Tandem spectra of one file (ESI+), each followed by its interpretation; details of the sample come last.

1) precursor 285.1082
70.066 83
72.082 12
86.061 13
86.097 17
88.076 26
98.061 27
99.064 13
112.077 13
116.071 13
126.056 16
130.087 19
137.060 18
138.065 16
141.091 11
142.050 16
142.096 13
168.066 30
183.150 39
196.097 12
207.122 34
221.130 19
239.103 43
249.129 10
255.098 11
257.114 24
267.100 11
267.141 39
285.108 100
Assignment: Best ion formula, uncertain: C12H17N2O6+. May be an in-source fragment. Eluted at 344 s.
Peak formulas, by exact mass: 70.066 C4H8N+; 72.082 C4H10N+; 86.061 C4H8NO+ (C8H9NO5 lost); 86.097 C5H12N+ (C7H5NO6 lost); 88.076 C4H10NO+ (C8H7NO5 lost); 98.061 C5H8NO+ (C7H9NO5 lost); 112.077 C6H10NO+ (C6H7NO5 lost); 116.071 C5H10NO2+ (C7H7NO4 lost); 126.056 C6H8NO2+ (C6H9NO4 lost); 130.087 C6H12NO2+ (C6H5NO4 lost); 137.060 C8H9O2+ (C4H8N2O4 lost); 141.091 C8H13O2+ (C4H4N2O4 lost); 142.050 C6H8NO3+ (C6H9NO3 lost); 168.066 C8H10NO3+ (C4H7NO3 lost); 196.097 C10H14NO3+ (C2H3NO3 lost); 239.103 C11H15N2O4+ (CH2O2 lost); 255.098 C11H15N2O5+ (CH2O lost); 257.114 C11H17N2O5+ (CO lost); 267.100 C12H15N2O5+ (H2O lost); 285.108 C12H17N2O6+ precursor

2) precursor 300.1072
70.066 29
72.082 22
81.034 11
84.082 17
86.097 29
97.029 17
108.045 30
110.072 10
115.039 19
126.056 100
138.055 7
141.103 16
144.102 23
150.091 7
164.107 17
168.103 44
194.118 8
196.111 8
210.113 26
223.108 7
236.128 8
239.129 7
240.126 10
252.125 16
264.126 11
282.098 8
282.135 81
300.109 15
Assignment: Ion C13H18NO7+, likely [M+H]+ of C13H17NO7; structure open. Eluted at 343 s.
Peak formulas, by exact mass: 70.066 C4H8N+; 72.082 C4H10N+; 81.034 C5H5O+; 84.082 C5H10N+; 86.097 C5H12N+; 97.029 C5H5O2+; 108.045 C6H6NO+ (C7H12O6 lost); 115.039 C5H7O3+ (C8H11NO4 lost); 126.056 C6H8NO2+ (C7H10O5 lost); 138.055 C7H8NO2+ (C6H10O5 lost); 144.102 C7H14NO2+ (C6H4O5 lost); 150.091 C9H12NO+ (C4H6O6 lost); 164.107 C10H14NO+ (C3H4O6 lost); 168.103 C9H14NO2+ (C4H4O5 lost); 194.118 C11H16NO2+ (C2H2O5 lost); 210.113 C11H16NO3+ (C2H2O4 lost); 282.098 C13H16NO6+ (H2O lost); 300.109 C13H18NO7+ precursor

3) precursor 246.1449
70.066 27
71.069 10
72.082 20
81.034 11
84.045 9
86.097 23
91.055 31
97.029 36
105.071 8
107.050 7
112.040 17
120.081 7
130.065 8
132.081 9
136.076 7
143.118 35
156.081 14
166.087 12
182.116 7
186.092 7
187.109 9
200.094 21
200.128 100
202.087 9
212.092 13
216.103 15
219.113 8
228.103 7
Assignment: Best ion formula, uncertain: C10H20N3O4+. Eluted at 343 s.
Peak formulas, by exact mass: 70.066 C4H8N+ (C6H12N2O4 lost); 72.082 C4H10N+ (C6H10N2O4 lost); 81.034 C5H5O+ (C5H15N3O3 lost); 84.045 C4H6NO+ (C6H14N2O3 lost); 86.097 C5H12N+ (C5H8N2O4 lost); 91.055 C7H7+ (C3H13N3O4 lost); 97.029 C5H5O2+ (C5H15N3O2 lost); 105.071 C8H9+ (C2H11N3O4 lost); 107.050 C7H7O+ (C3H13N3O3 lost); 112.040 C5H6NO2+ (C5H14N2O2 lost); 120.081 C8H10N+ (C2H10N2O4 lost); 130.065 C9H8N+ (CH12N2O4 lost); 132.081 C9H10N+ (CH10N2O4 lost); 136.076 C8H10NO+ (C2H10N2O3 lost); 143.118 C7H15N2O+ (C3H5NO3 lost); 166.087 C9H12NO2+ (CH8N2O2 lost); 187.109 C8H15N2O3+ (C2H5NO lost); 200.094 C9H14NO4+ (CH6N2 lost)

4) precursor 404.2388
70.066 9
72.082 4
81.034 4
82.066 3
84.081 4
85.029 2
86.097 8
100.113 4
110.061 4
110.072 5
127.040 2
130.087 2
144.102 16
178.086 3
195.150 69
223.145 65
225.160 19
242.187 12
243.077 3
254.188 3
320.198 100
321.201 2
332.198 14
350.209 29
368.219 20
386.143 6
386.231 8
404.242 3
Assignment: Ion C18H34N3O7+, likely [M+H]+ of C18H33N3O7; structure open. Likely class: Carboxylic acids and derivatives. Eluted at 343 s.
Peak formulas, by exact mass: 70.066 C4H8N+; 84.081 C5H10N+; 86.097 C5H12N+; 110.061 C6H8NO+; 110.072 C5H8N3+; 144.102 C7H14NO2+; 195.150 C11H19N2O+; 223.145 C12H19N2O2+ (C6H15NO5 lost); 225.160 C12H21N2O2+ (C6H13NO5 lost); 242.187 C12H24N3O2+ (C6H10O5 lost); 320.198 C17H26N3O3+ (CH8O4 lost); 332.198 C18H26N3O3+ (H8O4 lost); 350.209 C18H28N3O4+ (3 H2O lost); 368.219 C18H30N3O5+ (2 H2O lost); 386.231 C18H32N3O6+ (H2O lost); 404.242 C18H34N3O7+ precursor

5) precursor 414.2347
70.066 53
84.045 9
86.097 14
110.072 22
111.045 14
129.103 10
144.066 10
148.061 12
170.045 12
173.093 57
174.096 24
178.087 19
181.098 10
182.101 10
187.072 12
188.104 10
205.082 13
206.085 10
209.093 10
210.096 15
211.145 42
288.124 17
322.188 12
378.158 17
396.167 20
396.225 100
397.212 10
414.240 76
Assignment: Ranked ion formulas (unconfirmed): C18H32N5O6+, score 0.76. Top candidate: [M+H]+ of C18H31N5O6. If C18H32N5O6+: peaks explained: 396.225 C18H30N5O5+, 322.188 C15H24N5O3+, 288.124 C16H18NO4+, 211.145 C11H19N2O2+, 209.093 C10H13N2O3+, 205.082 C7H13N2O5+, 188.104 C7H14N3O3+, 187.072 C7H11N2O4+, 181.098 C9H13N2O2+, 178.087 C10H12NO2+, 173.093 C7H13N2O3+, 170.045 C7H8NO4+, 148.061 C5H10NO4+, 144.066 C6H10NO3+, 129.103 C6H13N2O+, 111.045 C6H7O2+, 110.072 C5H8N3+, 86.097 C5H12N+, 84.045 C4H6NO+, 70.066 C4H8N+. Neutral losses: H2O to 396.225. Eluted at 342 s.

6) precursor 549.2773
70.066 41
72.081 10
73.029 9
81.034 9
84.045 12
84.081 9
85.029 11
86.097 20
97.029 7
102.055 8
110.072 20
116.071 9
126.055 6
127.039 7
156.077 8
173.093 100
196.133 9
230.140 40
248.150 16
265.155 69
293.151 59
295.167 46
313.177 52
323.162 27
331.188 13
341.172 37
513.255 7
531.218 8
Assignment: Ranked ion formulas (unconfirmed): C23H41N4O11+, score 0.12. Fragments with one fitting formula: 173.093 C7H13N2O3+, 156.077 C6H10N3O2+, 127.039 C6H7O3+, 126.055 C6H8NO2+, 116.071 C5H10NO2+, 110.072 C5H8N3+, 102.055 C4H8NO2+, 97.029 C5H5O2+, 86.097 C5H12N+, 85.029 C4H5O2+, 84.081 C5H10N+, 84.045 C4H6NO+, 81.034 C5H5O+, 73.029 C3H5O2+, 72.081 C4H10N+, 70.066 C4H8N+. Commonly read as 110.072 (histidine immonium), 86.097 (leucine or isoleucine immonium), 70.066 (proline immonium), though other structures fit. Eluted at 344 s.

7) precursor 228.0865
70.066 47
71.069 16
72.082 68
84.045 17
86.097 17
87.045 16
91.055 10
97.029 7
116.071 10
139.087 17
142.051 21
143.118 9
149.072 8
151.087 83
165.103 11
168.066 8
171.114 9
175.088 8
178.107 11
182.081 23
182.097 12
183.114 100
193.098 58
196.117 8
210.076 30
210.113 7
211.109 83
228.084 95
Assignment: Neutral losses: CH2O2 to 182.081. Fragments with one fitting formula: 165.103 C9H13N2O+, 151.087 C8H11N2O+, 142.051 C6H8NO3+, 116.071 C5H10NO2+, 97.029 C5H5O2+, 91.055 C7H7+, 87.045 C4H7O2+, 86.097 C5H12N+, 84.045 C4H6NO+, 72.082 C4H10N+, 70.066 C4H8N+. Commonly read as 86.097 (leucine or isoleucine immonium), 84.045 (glutamate or glutamine fragment), 70.066 (proline immonium), though other structures fit. Eluted at 343 s.

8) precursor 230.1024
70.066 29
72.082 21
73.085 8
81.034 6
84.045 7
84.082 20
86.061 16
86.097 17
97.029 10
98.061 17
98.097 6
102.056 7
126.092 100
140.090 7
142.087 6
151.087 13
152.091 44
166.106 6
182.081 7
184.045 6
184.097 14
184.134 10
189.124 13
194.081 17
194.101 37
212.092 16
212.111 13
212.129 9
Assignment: Ion C10H16NO5+, likely [M+H]+ of C10H15NO5; structure open. Eluted at 343 s.
Peak formulas, by exact mass: 70.066 C4H8N+ (C6H8O5 lost); 72.082 C4H10N+ (C6H6O5 lost); 81.034 C5H5O+ (C5H11NO4 lost); 84.045 C4H6NO+ (C6H10O4 lost); 84.082 C5H10N+ (C5H6O5 lost); 86.061 C4H8NO+ (C6H8O4 lost); 86.097 C5H12N+ (C5H4O5 lost); 97.029 C5H5O2+ (C5H11NO3 lost); 98.061 C5H8NO+ (C5H8O4 lost); 98.097 C6H12N+ (C4H4O5 lost); 102.056 C4H8NO2+ (C6H8O3 lost); 126.092 C7H12NO+ (C3H4O4 lost); 142.087 C7H12NO2+ (C3H4O3 lost); 182.081 C9H12NO3+ (CH4O2 lost); 184.097 C9H14NO3+ (CH2O2 lost); 194.081 C10H12NO3+ (2 H2O lost)

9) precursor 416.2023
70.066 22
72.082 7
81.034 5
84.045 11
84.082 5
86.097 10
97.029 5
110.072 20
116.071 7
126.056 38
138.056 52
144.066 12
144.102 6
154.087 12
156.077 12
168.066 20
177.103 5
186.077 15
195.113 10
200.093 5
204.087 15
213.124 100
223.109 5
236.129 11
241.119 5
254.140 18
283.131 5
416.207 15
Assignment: Best ion formula, uncertain: C18H30N3O8+. Eluted at 344 s.
Peak formulas, by exact mass: 70.066 C4H8N+; 72.082 C4H10N+; 81.034 C5H5O+; 84.045 C4H6NO+; 84.082 C5H10N+; 86.097 C5H12N+; 97.029 C5H5O2+; 110.072 C5H8N3+; 116.071 C5H10NO2+; 126.056 C6H8NO2+; 138.056 C7H8NO2+; 144.066 C6H10NO3+; 144.102 C7H14NO2+; 154.087 C8H12NO2+; 156.077 C6H10N3O2+; 168.066 C8H10NO3+; 177.103 C10H13N2O+; 186.077 C8H12NO4+; 195.113 C10H15N2O2+; 200.093 C9H14NO4+; 204.087 C8H14NO5+; 213.124 C10H17N2O3+; 223.109 C11H15N2O3+ (C7H15NO5 lost); 236.129 C13H18NO3+ (C5H12N2O5 lost); 241.119 C11H17N2O4+ (C7H13NO4 lost); 254.140 C13H20NO4+ (C5H10N2O4 lost); 283.131 C13H19N2O5+ (C5H11NO3 lost); 416.207 C18H30N3O8+ precursor

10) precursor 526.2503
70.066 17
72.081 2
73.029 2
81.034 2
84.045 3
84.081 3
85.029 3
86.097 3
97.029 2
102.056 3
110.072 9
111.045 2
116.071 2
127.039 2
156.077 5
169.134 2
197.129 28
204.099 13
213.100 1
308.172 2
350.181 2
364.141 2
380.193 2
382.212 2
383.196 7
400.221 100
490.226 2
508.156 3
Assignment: Ranked ion formulas (unconfirmed): C23H36N5O9+, score 0.09. Fragments with one fitting formula: 156.077 C6H10N3O2+, 110.072 C5H8N3+, 70.066 C4H8N+. Commonly read as 70.066 (proline immonium), though other structures fit. Eluted at 343 s.

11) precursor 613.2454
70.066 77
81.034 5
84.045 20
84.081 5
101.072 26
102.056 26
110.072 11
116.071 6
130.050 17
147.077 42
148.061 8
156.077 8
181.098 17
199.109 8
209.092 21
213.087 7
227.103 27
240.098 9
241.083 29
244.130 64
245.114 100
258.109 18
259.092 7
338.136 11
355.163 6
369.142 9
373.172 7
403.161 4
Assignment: Fragments with one fitting formula: 156.077 C6H10N3O2+, 148.061 C5H10NO4+, 147.077 C5H11N2O3+, 130.050 C5H8NO3+, 116.071 C5H10NO2+, 110.072 C5H8N3+, 102.056 C4H8NO2+, 101.072 C4H9N2O+, 84.081 C5H10N+, 84.045 C4H6NO+, 70.066 C4H8N+. Commonly read as 84.045 (glutamate or glutamine fragment), 70.066 (proline immonium), though other structures fit. Eluted at 342 s.

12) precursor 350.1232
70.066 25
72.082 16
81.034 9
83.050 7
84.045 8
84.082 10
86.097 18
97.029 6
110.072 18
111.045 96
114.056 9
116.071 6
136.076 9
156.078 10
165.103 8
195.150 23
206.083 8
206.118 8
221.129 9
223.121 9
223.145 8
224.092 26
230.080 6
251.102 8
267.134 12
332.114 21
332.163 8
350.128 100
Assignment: Neutral losses: H2O to 332.114. Fragments with one fitting formula: 165.103 C9H13N2O+, 156.078 C6H10N3O2+, 136.076 C8H10NO+, 116.071 C5H10NO2+, 114.056 C5H8NO2+, 111.045 C6H7O2+, 110.072 C5H8N3+, 97.029 C5H5O2+, 86.097 C5H12N+, 84.082 C5H10N+, 84.045 C4H6NO+, 83.050 C5H7O+, 81.034 C5H5O+, 72.082 C4H10N+, 70.066 C4H8N+. Commonly read as 110.072 (histidine immonium), 86.097 (leucine or isoleucine immonium), 70.066 (proline immonium), though other structures fit. Eluted at 343 s.

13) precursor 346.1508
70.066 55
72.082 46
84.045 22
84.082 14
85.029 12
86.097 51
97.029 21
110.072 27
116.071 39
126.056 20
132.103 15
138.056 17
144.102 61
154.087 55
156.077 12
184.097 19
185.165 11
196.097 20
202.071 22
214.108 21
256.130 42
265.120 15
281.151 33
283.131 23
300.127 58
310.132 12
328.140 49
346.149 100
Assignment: Neutral losses: 2 H2O to 310.132. Fragments with one fitting formula: 156.077 C6H10N3O2+, 154.087 C8H12NO2+, 144.102 C7H14NO2+, 138.056 C7H8NO2+, 132.103 C6H14NO2+, 126.056 C6H8NO2+, 116.071 C5H10NO2+, 110.072 C5H8N3+, 97.029 C5H5O2+, 86.097 C5H12N+, 85.029 C4H5O2+, 84.082 C5H10N+, 84.045 C4H6NO+, 72.082 C4H10N+, 70.066 C4H8N+. Commonly read as 110.072 (histidine immonium), 86.097 (leucine or isoleucine immonium), 84.082 (lysine or pipecolate immonium), though other structures fit. Eluted at 342 s.

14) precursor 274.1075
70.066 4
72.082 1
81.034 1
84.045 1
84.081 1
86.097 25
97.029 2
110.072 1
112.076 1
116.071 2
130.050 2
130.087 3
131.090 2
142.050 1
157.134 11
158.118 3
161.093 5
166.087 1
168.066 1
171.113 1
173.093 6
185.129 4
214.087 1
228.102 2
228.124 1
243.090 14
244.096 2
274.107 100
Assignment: Best ion formula, uncertain: C15H16NO4+. This ion alone may not settle the call. Eluted at 343 s.

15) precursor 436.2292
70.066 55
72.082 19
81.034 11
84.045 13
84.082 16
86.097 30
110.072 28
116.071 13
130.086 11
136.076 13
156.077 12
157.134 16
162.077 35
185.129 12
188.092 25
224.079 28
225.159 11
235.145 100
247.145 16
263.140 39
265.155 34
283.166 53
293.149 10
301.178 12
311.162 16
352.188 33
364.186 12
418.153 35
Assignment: Fragments with one fitting formula: 162.077 C6H12NO4+, 157.134 C8H17N2O+, 156.077 C6H10N3O2+, 136.076 C8H10NO+, 116.071 C5H10NO2+, 110.072 C5H8N3+, 86.097 C5H12N+, 84.082 C5H10N+, 84.045 C4H6NO+, 81.034 C5H5O+, 72.082 C4H10N+, 70.066 C4H8N+. Commonly read as 110.072 (histidine immonium), 86.097 (leucine or isoleucine immonium), 84.082 (lysine or pipecolate immonium), though other structures fit. Eluted at 344 s.

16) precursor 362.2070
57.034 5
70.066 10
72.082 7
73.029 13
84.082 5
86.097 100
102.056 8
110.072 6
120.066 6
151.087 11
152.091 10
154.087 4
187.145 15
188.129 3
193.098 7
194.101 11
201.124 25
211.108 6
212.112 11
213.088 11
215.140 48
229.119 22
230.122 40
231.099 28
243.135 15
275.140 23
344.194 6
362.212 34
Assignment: Best ion formula, uncertain: C19H28N3O4+. Eluted at 343 s.
Peak formulas, by exact mass: 57.034 C3H5O+; 70.066 C4H8N+; 72.082 C4H10N+; 73.029 C3H5O2+; 84.082 C5H10N+; 86.097 C5H12N+; 102.056 C4H8NO2+; 110.072 C5H8N3+; 120.066 C4H10NO3+; 151.087 C8H11N2O+; 154.087 C8H12NO2+; 187.145 C9H19N2O2+ (C10H9NO2 lost); 193.098 C10H13N2O2+ (C9H15NO2 lost); 201.124 C9H17N2O3+ (C10H11NO lost); 211.108 C10H15N2O3+ (C9H13NO lost); 213.088 C9H13N2O4+ (C10H15N lost); 215.140 C10H19N2O3+ (C9H9NO lost); 229.119 C10H17N2O4+ (C9H11N lost); 243.135 C11H19N2O4+ (C8H9N lost); 275.140 C15H19N2O3+ (C4H9NO lost); 362.212 C19H28N3O4+ precursor

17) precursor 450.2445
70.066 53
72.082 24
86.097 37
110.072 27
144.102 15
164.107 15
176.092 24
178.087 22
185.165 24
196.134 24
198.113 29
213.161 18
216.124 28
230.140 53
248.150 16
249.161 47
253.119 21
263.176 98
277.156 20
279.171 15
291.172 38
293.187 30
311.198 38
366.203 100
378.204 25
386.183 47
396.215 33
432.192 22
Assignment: Neutral losses: 3 H2O to 396.215. Fragments with one fitting formula: 164.107 C10H14NO+, 144.102 C7H14NO2+, 110.072 C5H8N3+, 86.097 C5H12N+, 72.082 C4H10N+, 70.066 C4H8N+. Commonly read as 110.072 (histidine immonium), 86.097 (leucine or isoleucine immonium), 70.066 (proline immonium), though other structures fit. Eluted at 343 s.

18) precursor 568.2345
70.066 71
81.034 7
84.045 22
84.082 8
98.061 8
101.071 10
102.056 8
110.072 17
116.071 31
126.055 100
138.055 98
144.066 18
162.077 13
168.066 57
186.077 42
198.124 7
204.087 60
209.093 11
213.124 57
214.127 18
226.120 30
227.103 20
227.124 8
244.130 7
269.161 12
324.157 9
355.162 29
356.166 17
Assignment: Ion C22H38N3O14+, likely [M+H]+ of C22H37N3O14; structure open. Likely class: Organooxygen compounds. Eluted at 343 s.
Peak formulas, by exact mass: 70.066 C4H8N+; 81.034 C5H5O+; 84.045 C4H6NO+; 84.082 C5H10N+; 98.061 C5H8NO+; 101.071 C4H9N2O+; 102.056 C4H8NO2+; 110.072 C5H8N3+; 116.071 C5H10NO2+; 126.055 C6H8NO2+; 138.055 C7H8NO2+; 144.066 C6H10NO3+; 162.077 C6H12NO4+; 168.066 C8H10NO3+; 186.077 C8H12NO4+; 198.124 C9H16N3O2+; 204.087 C8H14NO5+; 209.093 C10H13N2O3+; 213.124 C10H17N2O3+; 226.120 C10H16N3O3+; 227.103 C10H15N2O4+; 244.130 C10H18N3O4+; 269.161 C11H25O7+; 324.157 C15H22N3O5+; 355.162 C14H27O10+

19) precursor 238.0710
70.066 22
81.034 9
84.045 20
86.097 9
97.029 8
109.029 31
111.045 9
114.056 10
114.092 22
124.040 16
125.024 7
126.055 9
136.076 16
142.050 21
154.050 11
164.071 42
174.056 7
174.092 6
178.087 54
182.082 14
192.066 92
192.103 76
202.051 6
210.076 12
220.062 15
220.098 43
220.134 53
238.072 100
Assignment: Ion C11H12NO5+, likely [M+H]+ of C11H11NO5; structure open. Eluted at 343 s.
Peak formulas, by exact mass: 70.066 C4H8N+ (C7H4O5 lost); 81.034 C5H5O+ (C6H7NO4 lost); 84.045 C4H6NO+ (C7H6O4 lost); 97.029 C5H5O2+ (C6H7NO3 lost); 109.029 C6H5O2+ (C5H7NO3 lost); 111.045 C6H7O2+ (C5H5NO3 lost); 114.056 C5H8NO2+ (C6H4O3 lost); 124.040 C6H6NO2+ (C5H6O3 lost); 125.024 C6H5O3+ (C5H7NO2 lost); 126.055 C6H8NO2+ (C5H4O3 lost); 136.076 C8H10NO+ (C3H2O4 lost); 142.050 C6H8NO3+ (C5H4O2 lost); 154.050 C7H8NO3+ (C4H4O2 lost); 164.071 C9H10NO2+ (C2H2O3 lost); 174.056 C10H8NO2+ (CH2O2 + H2O lost); 182.082 C9H12NO3+ (C2O2 lost); 192.066 C10H10NO3+ (CH2O2 lost); 202.051 C11H8NO3+ (2 H2O lost); 210.076 C10H12NO4+ (CO lost); 220.062 C11H10NO4+ (H2O lost); 238.072 C11H12NO5+ precursor

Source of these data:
Source given for the study: cereal vinegar sediment (food)
MS platform: Q Exactive HF-X
Sample metadata: extract: 80% methanol; material: cereal vinegar sediment; method: positive mode, HSS T3, Q Exactive HF-X
Project: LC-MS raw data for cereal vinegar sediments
